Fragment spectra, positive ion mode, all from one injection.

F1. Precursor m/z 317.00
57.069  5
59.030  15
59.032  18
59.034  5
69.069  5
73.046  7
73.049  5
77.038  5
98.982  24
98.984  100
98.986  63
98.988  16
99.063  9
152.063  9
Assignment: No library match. No confident formula. Fragments with one fitting formula: 77.038 C6H5+, 57.069 C4H9+. tR 1 s.

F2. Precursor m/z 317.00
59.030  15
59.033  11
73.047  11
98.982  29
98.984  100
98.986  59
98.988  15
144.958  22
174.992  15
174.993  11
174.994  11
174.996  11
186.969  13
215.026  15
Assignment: Reads as inorganic or metal-containing ion. This scan alone may not settle the call. tR 29 s.

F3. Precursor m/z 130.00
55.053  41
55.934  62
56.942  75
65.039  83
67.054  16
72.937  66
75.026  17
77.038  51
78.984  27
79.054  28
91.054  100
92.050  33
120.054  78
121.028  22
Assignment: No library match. No confident formula. tR 201 s.

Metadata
Source given for the study: Water
Method: in-house method, reversed-phase LC-HRMS
Material: river water passive sampler extract
Tags: Network
